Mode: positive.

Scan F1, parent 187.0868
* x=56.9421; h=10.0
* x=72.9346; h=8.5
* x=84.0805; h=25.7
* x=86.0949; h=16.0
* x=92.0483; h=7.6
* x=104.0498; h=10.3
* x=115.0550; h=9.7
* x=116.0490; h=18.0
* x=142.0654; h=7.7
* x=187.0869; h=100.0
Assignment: C11H11N2O+; most likely C11H10N2O as [M+H]+. No structure assigned. RT 7.1 min.

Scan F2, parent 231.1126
* x=117.0577; h=13.7; ion=C8H7N+•
* x=128.0499; h=12.6; ion=C9H6N+ (loss of C4H9NO2)
* x=130.0646; h=18.5; ion=C9H8N+ indolylmethyl (quinolinium)
* x=143.0739; h=44.4; ion=C10H9N+•
* x=146.0605; h=22.7; ion=C9H8NO+ (loss of C4H7NO)
* x=154.0658; h=21.5; ion=C11H8N+ (loss of C2H7NO2)
* x=158.0964; h=100.0; ion=C11H12N+ (loss of C2H3NO2)
* x=167.0734; h=13.9; ion=C12H9N+•
* x=168.0815; h=38.5; ion=C12H10N+ (loss of CH5NO2)
* x=214.0869; h=13.5; ion=C13H12NO2+ (loss of NH3)
Assignment: [M+H]+ of C13H14N2O2, probably Tetrahydroharman-3-carboxylic acid, CC1NC(C(=O)O)Cc2c1[nH]c1ccccc21. Class: Harmala alkaloids. RT 7.1 min.
Structure candidates for C13H14N2O2 [M+H]+, most likely first: Tetrahydroharman-3-carboxylic acid, CC1NC(C(=O)O)Cc2c1[nH]c1ccccc21 0.71; CC1c2c([nH]c3ccccc23)CNC1C(=O)O 0.04; none of these 0.25

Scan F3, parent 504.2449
* x=70.0644; h=100.0; ion=C4H8N+
* x=84.0442; h=20.5; ion=C4H6NO+
* x=86.0957; h=17.4; ion=C5H12N+
* x=110.0709; h=16.5; ion=C5H8N3+
* x=130.0475; h=11.8
* x=136.0757; h=17.4; ion=C8H10NO+
* x=147.0761; h=36.4; ion=C5H11N2O3+
* x=233.1280; h=11.2; ion=C13H17N2O2+
* x=244.1275; h=80.1
* x=245.1323; h=10.3
Assignment: C24H34N5O7+; most likely C24H33N5O7 as [M+H]+. No structure assigned. Class: Polypeptides. A better scan would help confirm this. RT 7.2 min.
Structure candidates for C24H33N5O7 [M+H]+, most likely first: NC(=O)CCC(NC(=O)C1CCCN1C(=O)C(Cc1ccc(O)cc1)NC(=O)C1CCCN1)C(=O)O (in silico) 0.20; none of these 0.80

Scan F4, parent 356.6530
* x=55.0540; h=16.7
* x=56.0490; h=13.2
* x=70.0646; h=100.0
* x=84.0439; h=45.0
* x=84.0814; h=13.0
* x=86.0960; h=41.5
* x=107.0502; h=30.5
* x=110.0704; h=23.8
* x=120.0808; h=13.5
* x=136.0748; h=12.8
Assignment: Fragments with one fitting formula: 120.0808 C8H10N+, 86.0960 C5H12N+, 84.0814 C5H10N+, 84.0439 C4H6NO+, 70.0646 C4H8N+, 56.0490 C3H6N+, 55.0540 C4H7+. Often a marker: 86.0960 (leucine or isoleucine immonium), 84.0439 (glutamate or glutamine fragment), 70.0646 (proline immonium); isomers are possible. Formula: undetermined. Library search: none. RT 7.2 min.

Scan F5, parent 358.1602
* x=56.0487; h=7.2; ion=C3H6N+
* x=70.0645; h=39.7; ion=C4H8N+
* x=72.0796; h=7.6
* x=84.0440; h=35.2; ion=C4H6NO+
* x=86.0957; h=100.0; ion=C5H12N+
* x=116.0708; h=10.5; ion=C5H10NO2+
* x=132.1024; h=23.4; ion=C6H14NO2+
* x=181.0601; h=20.6; ion=C8H9N2O3+ (loss of C7H15NO4)
* x=199.0732; h=6.8
* x=201.1219; h=7.9
Assignment: C15H24N3O7+; most likely C15H23N3O7 as [M+H]+. No structure assigned. RT 7.3 min.
Structure candidates for C15H23N3O7 [M+H]+, most likely first: CCC(C)C(NC(=O)C(CC(=O)O)NC(=O)C1CCC(=O)N1)C(=O)O (in silico) 0.14; none of these 0.86

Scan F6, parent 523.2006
* x=70.0646; h=57.4; ion=C4H8N+
* x=84.0434; h=11.0
* x=86.0958; h=19.9; ion=C5H12N+
* x=110.0705; h=29.3
* x=129.1020; h=5.7; ion=C6H13N2O+
* x=195.1121; h=10.3; ion=C10H15N2O2+
* x=217.1195; h=12.6
* x=314.1707; h=25.7; ion=C14H24N3O5+
* x=394.1574; h=16.1; ion=C16H25N3NaO7+ (loss of C5H7NO3)
* x=523.2012; h=100.0; ion=C21H32N4NaO10+ precursor
Assignment: C21H32N4NaO10+; most likely C21H32N4O10 as [M+Na]+. No structure assigned. Another ion of the same compound would help confirm this. RT 7.3 min.

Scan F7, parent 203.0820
* x=54.0322; h=16.5
* x=77.0380; h=15.5; ion=C6H5+ (loss of C5H6N2O2)
* x=82.0308; h=12.4
* x=84.9586; h=21.0
* x=129.0478; h=11.3
* x=130.0432; h=11.8
* x=131.0604; h=10.9; ion=C8H7N2+ (loss of C3H4O2)
* x=158.0592; h=8.9
* x=185.0716; h=100.0; ion=C11H9N2O+ (loss of H2O)
* x=203.0829; h=50.9; ion=C11H11N2O2+ precursor
Assignment: [M+H]+ of C11H10N2O2; best candidate, uncertain: Vasicinone, O=c1c2ccccc2nc2n1CCC2O. RT 7.5 min.
Structure candidates for C11H10N2O2 [M+H]+, most likely first: Vasicinone, O=c1c2ccccc2nc2n1CCC2O 0.61; none of these 0.39

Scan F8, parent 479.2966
* x=70.0641; h=57.0
* x=84.0449; h=18.8; ion=C4H6NO+
* x=84.0799; h=33.5; ion=C5H10N+
* x=86.0962; h=22.9; ion=C5H12N+
* x=110.0716; h=100.0; ion=C5H8N3+
* x=120.0814; h=34.6; ion=C8H10N+
* x=178.1329; h=29.9
* x=223.1570; h=31.0; ion=C13H21NO2+•
* x=229.1553; h=13.5; ion=C11H21N2O3+
* x=251.1505; h=49.4; ion=C12H19N4O2+
Assignment: C23H39N6O5+; most likely C23H38N6O5 as [M+H]+. No structure assigned. Class: Polypeptides. A better scan would help confirm this. RT 7.6 min.
Structure candidates for C23H38N6O5 [M+H]+, most likely first: CC(C)CC(NC(=O)C1CCCN1C(=O)C(CC(C)C)NC(=O)C(N)Cc1cnc[nH]1)C(=O)O (in silico) 0.08; CCC(C)C(NC(=O)C1CCCN1C(=O)C(NC(=O)C(N)Cc1cnc[nH]1)C(C)CC)C(=O)O (in silico) 0.03; CCC(C)C(NC(=O)C1CCCN1C(=O)C(CC(C)C)NC(=O)C(N)Cc1cnc[nH]1)C(=O)O (in silico) 0.03; none of these 0.86

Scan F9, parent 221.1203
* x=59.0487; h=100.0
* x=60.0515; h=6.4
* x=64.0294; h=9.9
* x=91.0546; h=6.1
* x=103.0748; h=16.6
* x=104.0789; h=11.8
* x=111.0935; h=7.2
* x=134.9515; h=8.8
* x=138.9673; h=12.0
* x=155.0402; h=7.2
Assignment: Fragments with one fitting formula: 59.0487 C3H7O+. Formula candidates: C10H21O3S+ (44% of fragment height). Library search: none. RT 7.6 min.

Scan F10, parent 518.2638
* x=56.0492; h=24.9; ion=C3H6N+
* x=70.0643; h=100.0; ion=C4H8N+
* x=72.0807; h=22.5; ion=C4H10N+
* x=86.0958; h=46.0; ion=C5H12N+
* x=104.0527; h=27.7; ion=C4H10NS+
* x=157.0980; h=18.5; ion=C7H13N2O2+
* x=183.1493; h=20.3; ion=C10H19N2O+
* x=205.1012; h=21.7
* x=211.1434; h=26.6; ion=C11H19N2O2+
* x=286.1755; h=52.0; ion=C13H24N3O4+
Assignment: C22H40N5O7S+; most likely C22H39N5O7S as [M+H]+. No structure assigned. Class: Polypeptides. A better scan would help confirm this. RT 7.6 min.

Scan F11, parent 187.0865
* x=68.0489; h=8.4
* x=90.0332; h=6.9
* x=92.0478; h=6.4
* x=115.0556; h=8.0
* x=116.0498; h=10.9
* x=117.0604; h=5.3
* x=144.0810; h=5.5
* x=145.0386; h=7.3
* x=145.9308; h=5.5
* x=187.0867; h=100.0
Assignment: C11H11N2O+; most likely C11H10N2O as [M+H]+. No structure assigned. RT 7.8 min.

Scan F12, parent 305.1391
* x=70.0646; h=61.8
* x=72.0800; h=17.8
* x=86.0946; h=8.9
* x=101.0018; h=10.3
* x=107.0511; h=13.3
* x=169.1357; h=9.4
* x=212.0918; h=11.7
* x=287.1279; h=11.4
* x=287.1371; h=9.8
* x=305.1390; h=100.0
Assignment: Neutral losses: H2O to 287.1279. Fragments with one fitting formula: 70.0646 C4H8N+. Often a marker: 70.0646 (proline immonium); isomers are possible. Formula: undetermined. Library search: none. RT 8.0 min.

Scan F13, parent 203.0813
* x=82.0275; h=16.0
* x=91.0413; h=17.1; ion=C6H5N+•
* x=91.0579; h=8.3
* x=105.0442; h=9.9; ion=C6H5N2+ (loss of C5H6O2)
* x=130.0611; h=8.1
* x=158.0594; h=11.5; ion=C10H8NO+ (loss of CH3NO)
* x=159.0614; h=8.3
* x=185.0721; h=100.0; ion=C11H9N2O+ (loss of H2O)
* x=186.0746; h=16.6
* x=203.0815; h=63.5; ion=C11H11N2O2+ precursor
Assignment: [M+H]+ of C11H10N2O2; best candidate, uncertain: Vasicinone, O=c1c2ccccc2nc2n1CCC2O. The call may need more than this one scan. RT 8.1 min.
Structure candidates for C11H10N2O2 [M+H]+, most likely first: Vasicinone, O=c1c2ccccc2nc2n1CCC2O 0.58; none of these 0.42

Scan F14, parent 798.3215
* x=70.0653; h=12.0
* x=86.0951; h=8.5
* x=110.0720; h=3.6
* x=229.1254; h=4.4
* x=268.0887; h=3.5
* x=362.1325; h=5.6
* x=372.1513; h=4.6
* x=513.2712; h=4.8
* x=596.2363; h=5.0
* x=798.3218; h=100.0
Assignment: Fragments with one fitting formula: 70.0653 C4H8N+. Often a marker: 70.0653 (proline immonium); isomers are possible. Formula: undetermined. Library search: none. RT 8.3 min.

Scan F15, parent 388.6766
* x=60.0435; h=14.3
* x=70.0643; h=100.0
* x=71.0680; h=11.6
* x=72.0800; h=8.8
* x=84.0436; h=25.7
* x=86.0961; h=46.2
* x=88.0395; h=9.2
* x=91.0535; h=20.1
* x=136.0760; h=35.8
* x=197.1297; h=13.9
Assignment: Fragments with one fitting formula: 136.0760 C8H10NO+, 91.0535 C7H7+, 88.0395 C3H6NO2+, 86.0961 C5H12N+. Often a marker: 136.0760 (tyrosine immonium), 91.0535 (benzyl or tropylium), 86.0961 (leucine or isoleucine immonium); isomers are possible. Formula: undetermined. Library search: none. RT 8.3 min.

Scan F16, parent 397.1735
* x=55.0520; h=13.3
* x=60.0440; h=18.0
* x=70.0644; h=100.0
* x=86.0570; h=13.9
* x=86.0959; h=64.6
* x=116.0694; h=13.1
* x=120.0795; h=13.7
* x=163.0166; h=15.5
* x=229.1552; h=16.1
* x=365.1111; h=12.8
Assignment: Fragments with one fitting formula: 86.0959 C5H12N+, 60.0440 C2H6NO+. Often a marker: 86.0959 (leucine or isoleucine immonium); isomers are possible. Formula: undetermined. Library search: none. RT 8.4 min.

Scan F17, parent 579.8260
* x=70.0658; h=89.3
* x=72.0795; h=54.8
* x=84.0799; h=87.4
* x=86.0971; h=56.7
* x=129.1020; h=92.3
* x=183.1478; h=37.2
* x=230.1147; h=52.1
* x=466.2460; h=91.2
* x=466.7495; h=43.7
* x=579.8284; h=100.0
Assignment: Fragments with one fitting formula: 86.0971 C5H12N+, 70.0658 C4H8N+. Often a marker: 86.0971 (leucine or isoleucine immonium), 70.0658 (proline immonium); isomers are possible. Formula: undetermined. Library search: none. RT 8.5 min.

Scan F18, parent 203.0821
* x=77.0378; h=6.5; ion=C6H5+ (loss of C5H6N2O2)
* x=82.0300; h=4.6
* x=92.0498; h=5.7; ion=C6H6N+ (loss of C5H5NO2)
* x=130.0287; h=5.5
* x=130.0664; h=11.9
* x=155.0605; h=5.3; ion=C10H7N2+ (loss of CH4O2)
* x=162.9729; h=4.3
* x=185.0709; h=100.0; ion=C11H9N2O+ (loss of H2O)
* x=186.0746; h=10.2
* x=203.0820; h=19.1; ion=C11H11N2O2+ precursor
Assignment: [M+H]+ of C11H10N2O2; best candidate, uncertain: Vasicinone, O=c1c2ccccc2nc2n1CCC2O. A better scan would help confirm this. RT 8.5 min.
Structure candidates for C11H10N2O2 [M+H]+, most likely first: Vasicinone, O=c1c2ccccc2nc2n1CCC2O 0.55; none of these 0.45

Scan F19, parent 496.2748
* x=70.0646; h=100.0; ion=C4H8N+
* x=72.0801; h=28.2; ion=C4H10N+
* x=86.0962; h=40.5; ion=C5H12N+
* x=120.0799; h=18.3
* x=171.1132; h=16.9; ion=C8H15N2O2+
* x=183.1485; h=30.9; ion=C10H19N2O+
* x=215.1392; h=42.4; ion=C10H19N2O3+
* x=266.1126; h=25.0; ion=C12H16N3O4+
* x=328.2229; h=17.4; ion=C16H30N3O4+ (loss of C7H8N2O3)
* x=351.2023; h=42.7; ion=C17H27N4O4+ (loss of C6H11NO3)
Assignment: C23H38N5O7+; most likely C23H37N5O7 as [M+H]+. No structure assigned. A better scan would help confirm this. RT 8.6 min.
Structure candidates for C23H37N5O7 [M+H]+, most likely first: CCC(C)C(NC(=O)C1CCCN1C(=O)CNC(=O)C1CCC(=O)N1)C(=O)NC(C(=O)O)C(C)C (in silico) 0.06; CC(C)CC(NC(=O)C1CCCN1C(=O)CNC(=O)C1CCC(=O)N1)C(=O)NC(C(=O)O)C(C)C (in silico) 0.04; none of these 0.90

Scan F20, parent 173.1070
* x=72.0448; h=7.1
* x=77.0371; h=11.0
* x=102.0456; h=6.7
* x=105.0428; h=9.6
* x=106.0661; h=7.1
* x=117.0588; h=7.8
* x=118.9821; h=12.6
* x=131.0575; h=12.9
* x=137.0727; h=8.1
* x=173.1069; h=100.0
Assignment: Tentative composition C11H13N2+. RT 8.6 min.

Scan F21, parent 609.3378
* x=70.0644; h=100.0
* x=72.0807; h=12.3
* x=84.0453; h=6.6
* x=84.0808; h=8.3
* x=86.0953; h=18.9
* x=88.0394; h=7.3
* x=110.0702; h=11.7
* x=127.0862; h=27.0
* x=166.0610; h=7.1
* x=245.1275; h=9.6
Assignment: Fragments with one fitting formula: 88.0394 C3H6NO2+, 84.0808 C5H10N+, 72.0807 C4H10N+, 70.0644 C4H8N+. Often a marker: 70.0644 (proline immonium); isomers are possible. Formula: undetermined. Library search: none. RT 8.8 min.

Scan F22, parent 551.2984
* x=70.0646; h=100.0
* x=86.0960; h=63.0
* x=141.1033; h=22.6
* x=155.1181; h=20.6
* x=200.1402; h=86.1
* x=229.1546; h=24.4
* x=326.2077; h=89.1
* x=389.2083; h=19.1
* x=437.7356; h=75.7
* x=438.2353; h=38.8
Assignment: Fragments with one fitting formula: 155.1181 C8H15N2O+, 86.0960 C5H12N+, 70.0646 C4H8N+. Often a marker: 86.0960 (leucine or isoleucine immonium), 70.0646 (proline immonium); isomers are possible. Formula: undetermined. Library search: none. RT 8.8 min.

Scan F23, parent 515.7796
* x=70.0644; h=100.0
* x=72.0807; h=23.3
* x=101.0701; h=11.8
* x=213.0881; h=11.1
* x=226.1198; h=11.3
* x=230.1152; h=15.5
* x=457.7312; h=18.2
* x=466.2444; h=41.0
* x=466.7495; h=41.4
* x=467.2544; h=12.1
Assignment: Fragments with one fitting formula: 72.0807 C4H10N+, 70.0644 C4H8N+. Often a marker: 70.0644 (proline immonium); isomers are possible. Formula: undetermined. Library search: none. RT 9.0 min.

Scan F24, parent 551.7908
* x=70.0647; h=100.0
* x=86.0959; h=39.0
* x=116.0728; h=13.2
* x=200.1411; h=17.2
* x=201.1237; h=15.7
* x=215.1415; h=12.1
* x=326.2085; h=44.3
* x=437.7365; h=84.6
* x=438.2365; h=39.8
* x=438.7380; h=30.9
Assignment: Fragments with one fitting formula: 86.0959 C5H12N+, 70.0647 C4H8N+. Often a marker: 86.0959 (leucine or isoleucine immonium), 70.0647 (proline immonium); isomers are possible. Formula: undetermined. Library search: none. RT 9.1 min.

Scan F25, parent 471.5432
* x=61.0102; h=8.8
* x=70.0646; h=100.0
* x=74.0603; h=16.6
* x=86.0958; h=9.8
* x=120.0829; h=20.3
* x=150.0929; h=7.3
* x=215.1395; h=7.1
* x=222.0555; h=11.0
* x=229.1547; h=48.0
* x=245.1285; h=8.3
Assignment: Fragments with one fitting formula: 86.0958 C5H12N+, 74.0603 C3H8NO+, 70.0646 C4H8N+. Often a marker: 70.0646 (proline immonium); isomers are possible. Formula: undetermined. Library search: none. RT 9.5 min.

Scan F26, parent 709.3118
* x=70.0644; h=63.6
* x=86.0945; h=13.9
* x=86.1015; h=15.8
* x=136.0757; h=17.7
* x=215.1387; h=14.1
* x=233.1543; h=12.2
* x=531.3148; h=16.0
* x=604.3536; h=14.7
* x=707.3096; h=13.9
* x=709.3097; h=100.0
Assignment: Fragments with one fitting formula: 70.0644 C4H8N+. Often a marker: 70.0644 (proline immonium); isomers are possible. Formula: undetermined. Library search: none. RT 9.5 min.

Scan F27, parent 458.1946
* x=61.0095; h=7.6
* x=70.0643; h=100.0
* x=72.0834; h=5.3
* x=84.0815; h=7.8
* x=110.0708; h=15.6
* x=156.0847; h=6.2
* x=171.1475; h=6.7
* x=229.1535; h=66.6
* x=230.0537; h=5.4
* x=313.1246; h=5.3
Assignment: Fragments with one fitting formula: 110.0708 C5H8N3+, 84.0815 C5H10N+. Often a marker: 110.0708 (histidine immonium); isomers are possible. Formula: undetermined. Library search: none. RT 9.8 min.

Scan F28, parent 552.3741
* x=70.0647; h=77.6; ion=C4H8N+
* x=72.0811; h=9.4; ion=C4H10N+
* x=86.0954; h=23.7
* x=98.0604; h=10.5; ion=C5H8NO+
* x=211.1440; h=50.3; ion=C11H19N2O2+
* x=212.1468; h=14.4
* x=229.1541; h=100.0; ion=C11H21N2O3+
* x=230.1568; h=10.2
* x=324.2291; h=8.9; ion=C17H30N3O3+
* x=552.3758; h=8.4; ion=C28H50N5O6+ precursor
Assignment: C28H50N5O6+; most likely C28H49N5O6 as [M+H]+. No structure assigned. RT 9.9 min.
Structure candidates for C28H49N5O6 [M+H]+, most likely first: CC(C)CC(N)C(=O)N1CCCC1C(=O)NC(CC(C)C)C(=O)N1CCCC1C(=O)NC(CC(C)C)C(=O)O 0.23; CCC(C)C(N)C(=O)N1CCCC1C(=O)NC(C(=O)N1CCCC1C(=O)NC(C(=O)O)C(C)CC)C(C)CC (in silico) 0.08; none of these 0.69

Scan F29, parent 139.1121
* x=46.9948; h=20.8
* x=56.9644; h=19.6
* x=57.0333; h=17.7; ion=C3H5O+ (loss of C6H10)
* x=69.0331; h=100.0; ion=C4H5O+ (loss of C5H10)
* x=69.0701; h=43.4; ion=C5H9+ (loss of C4H6O)
* x=77.0385; h=31.7; ion=C6H5+ (loss of C3H10O)
* x=93.0703; h=47.2; ion=C7H9+ (loss of C2H6O)
* x=97.0660; h=19.3
* x=119.0838; h=16.2
* x=139.1120; h=79.6; ion=C9H15O+ precursor
Assignment: C9H15O+; most likely C9H14O as [M+H]+. No structure assigned. RT 10.9 min.
Structure candidates for C9H14O [M+H]+, most likely first: Isophorone, CC1=CC(=O)CC(C)(C)C1 0.34; 5-ethyl-3-methylcyclohex-2-en-1-one, CCC1CC(=O)C=C(C)C1 0.09; none of these 0.57

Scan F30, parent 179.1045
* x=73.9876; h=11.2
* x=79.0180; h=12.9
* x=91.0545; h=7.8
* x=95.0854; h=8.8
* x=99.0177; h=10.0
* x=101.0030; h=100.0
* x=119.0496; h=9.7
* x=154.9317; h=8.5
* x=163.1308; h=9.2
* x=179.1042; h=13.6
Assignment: Ion formula C9H16NaO2+; adduct and structure open. Another ion of the same compound would help confirm this. Much of the strong signal is not assigned to this ion. RT 11.1 min.

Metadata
Source: Pseudomonas aeruginosa
MS platform: timsTOF Pro
Preparation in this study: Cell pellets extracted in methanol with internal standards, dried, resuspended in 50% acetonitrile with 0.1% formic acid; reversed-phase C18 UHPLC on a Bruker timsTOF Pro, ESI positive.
This injection: time: grown to OD600 about 2; extract: methanol; medium: LB medium; material: bacterial cell pellet; method: reversed-phase C18 LC-MS, ESI positive, timsTOF Pro; strain: isolate F1959
Study: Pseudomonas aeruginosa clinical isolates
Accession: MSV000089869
